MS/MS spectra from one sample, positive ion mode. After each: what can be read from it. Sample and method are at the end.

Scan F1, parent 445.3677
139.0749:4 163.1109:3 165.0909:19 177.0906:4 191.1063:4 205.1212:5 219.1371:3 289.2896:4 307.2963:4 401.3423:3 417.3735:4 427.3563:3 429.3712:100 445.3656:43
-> The ion is C29H49O3+. This scan alone may not settle the call. tR 10.9 min.

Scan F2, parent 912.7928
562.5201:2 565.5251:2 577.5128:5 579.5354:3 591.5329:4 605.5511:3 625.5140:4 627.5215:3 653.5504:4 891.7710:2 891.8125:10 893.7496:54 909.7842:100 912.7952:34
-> The ion is C58H106NO6+. This scan alone may not settle the call. tR 10.5 min.

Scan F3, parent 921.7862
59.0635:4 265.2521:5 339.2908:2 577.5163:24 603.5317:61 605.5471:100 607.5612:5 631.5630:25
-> Best ion formula, uncertain: C58H106NaO6+. tR 10.7 min.

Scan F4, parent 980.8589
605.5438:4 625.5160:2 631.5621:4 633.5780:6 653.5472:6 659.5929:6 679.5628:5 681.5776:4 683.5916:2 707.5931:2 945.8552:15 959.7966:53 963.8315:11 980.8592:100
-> Losses from the precursor: NH3 to 963.8315. The ion is C63H114NO6+. tR 10.8 min.

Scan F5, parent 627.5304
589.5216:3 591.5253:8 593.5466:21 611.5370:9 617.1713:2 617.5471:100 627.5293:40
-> Likely inorganic or metal-containing ion. (p = 0.65). tR 10.7 min.

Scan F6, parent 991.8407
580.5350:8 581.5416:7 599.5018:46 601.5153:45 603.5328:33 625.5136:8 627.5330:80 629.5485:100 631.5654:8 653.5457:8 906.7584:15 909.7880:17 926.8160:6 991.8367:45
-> Best ion formula, uncertain: C63H111N2O6+. This ion alone may not settle the call. (p = 0.82). tR 10.4 min.

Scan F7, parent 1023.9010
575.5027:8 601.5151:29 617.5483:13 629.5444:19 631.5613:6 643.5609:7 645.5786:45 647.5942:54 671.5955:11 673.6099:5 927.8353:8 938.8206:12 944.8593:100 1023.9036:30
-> Best ion formula, uncertain: C65H119N2O6+. This ion alone may not settle the call. (p = 0.81). tR 10.9 min.

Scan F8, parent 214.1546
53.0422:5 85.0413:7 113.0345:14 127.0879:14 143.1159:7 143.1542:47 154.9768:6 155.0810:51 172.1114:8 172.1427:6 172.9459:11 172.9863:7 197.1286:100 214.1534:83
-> Losses from the precursor: NH3 to 197.1286, C3H9N to 155.0810. Best ion formula, uncertain: C10H20N3O2+. This scan alone may not settle the call. (p = 0.73). tR 13.3 min.

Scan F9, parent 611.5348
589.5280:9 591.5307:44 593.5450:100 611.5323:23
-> Likely inorganic or metal-containing ion. This scan alone may not settle the call. (p = 0.78). tR 10.7 min.

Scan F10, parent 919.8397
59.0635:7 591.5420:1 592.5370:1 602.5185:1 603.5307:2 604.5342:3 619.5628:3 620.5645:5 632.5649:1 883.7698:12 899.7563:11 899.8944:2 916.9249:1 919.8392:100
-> Best ion formula, uncertain: C57H111N2O6+. This ion alone may not settle the call. tR 10.8 min.

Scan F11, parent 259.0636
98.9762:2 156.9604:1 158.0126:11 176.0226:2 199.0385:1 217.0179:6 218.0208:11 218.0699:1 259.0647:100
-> Probably not a sample metabolite as such: iron adduct ion, FeC13H17NO+. (p = 0.67). tR 11.3 min.

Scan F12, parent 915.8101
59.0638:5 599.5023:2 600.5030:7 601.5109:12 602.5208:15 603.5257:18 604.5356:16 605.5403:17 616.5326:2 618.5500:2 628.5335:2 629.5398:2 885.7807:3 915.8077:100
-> Best ion formula, uncertain: C57H107N2O6+. This ion alone may not settle the call. (p = 0.80). tR 10.4 min.

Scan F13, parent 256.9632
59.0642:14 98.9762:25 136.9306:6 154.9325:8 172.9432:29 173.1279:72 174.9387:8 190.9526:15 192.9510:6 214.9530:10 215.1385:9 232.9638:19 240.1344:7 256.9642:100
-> Likely inorganic or metal-containing ion. (p = 0.80). tR 13.1 min.

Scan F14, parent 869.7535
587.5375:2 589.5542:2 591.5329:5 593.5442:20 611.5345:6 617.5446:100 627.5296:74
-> Best ion formula, uncertain: C56H101O6+. This scan alone may not settle the call. tR 10.7 min.

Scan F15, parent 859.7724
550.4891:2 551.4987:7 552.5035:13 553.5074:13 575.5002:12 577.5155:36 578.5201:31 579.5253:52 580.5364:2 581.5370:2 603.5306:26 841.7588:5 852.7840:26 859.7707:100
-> Assigned ions: 603.5306 C39H71O4+, 577.5155 C37H69O4+, 575.5002 C37H67O4+. The ion is C55H103O6+. tR 10.6 min.

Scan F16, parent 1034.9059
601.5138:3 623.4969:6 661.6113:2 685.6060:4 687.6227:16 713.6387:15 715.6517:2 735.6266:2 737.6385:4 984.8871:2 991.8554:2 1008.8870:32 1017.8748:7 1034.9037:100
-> Fragments: 735.6266 C49H83O4+, 661.6113 C43H81O4+. The ion is C67H120NO6+. tR 11.0 min.

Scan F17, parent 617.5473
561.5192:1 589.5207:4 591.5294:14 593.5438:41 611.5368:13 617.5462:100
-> Likely inorganic or metal-containing ion. (p = 0.80). tR 10.7 min.

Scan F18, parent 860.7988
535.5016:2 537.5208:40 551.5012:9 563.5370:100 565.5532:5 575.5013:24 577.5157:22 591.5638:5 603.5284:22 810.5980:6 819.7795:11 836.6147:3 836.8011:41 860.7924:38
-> Best ion formula, uncertain: C55H106NO5+. This scan alone may not settle the call. (p = 0.57). tR 10.9 min.

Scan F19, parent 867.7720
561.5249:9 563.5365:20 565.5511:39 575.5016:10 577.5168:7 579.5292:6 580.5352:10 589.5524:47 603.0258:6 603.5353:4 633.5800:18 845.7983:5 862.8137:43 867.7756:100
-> Best ion formula, uncertain: C55H104NaO5+. tR 11.0 min.

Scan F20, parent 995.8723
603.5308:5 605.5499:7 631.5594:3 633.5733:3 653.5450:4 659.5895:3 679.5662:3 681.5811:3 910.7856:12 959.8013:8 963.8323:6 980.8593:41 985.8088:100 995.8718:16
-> Best ion formula, uncertain: C63H115N2O6+. This ion alone may not settle the call. Some main peaks are unassigned, so the spectrum may be mixed. tR 10.8 min.

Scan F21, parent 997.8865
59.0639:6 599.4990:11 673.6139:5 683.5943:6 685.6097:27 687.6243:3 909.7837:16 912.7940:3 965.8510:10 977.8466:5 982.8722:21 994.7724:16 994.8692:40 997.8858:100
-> Best ion formula, uncertain: C63H117N2O6+. This ion alone may not settle the call. tR 10.9 min.

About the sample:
Organism or sample type: Rattus norvegicus
Preparation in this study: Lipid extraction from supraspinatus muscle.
Study design: Rats received bilateral rotator cuff tears of the supraspinatus muscle. Muscle lipidomes were profiled at 0, 10, 30 and 60 days after surgery to follow changes over time.
Sample: time: 60 days after surgery; material: supraspinatus muscle; health: rotator cuff tear; setting: right shoulder
Title: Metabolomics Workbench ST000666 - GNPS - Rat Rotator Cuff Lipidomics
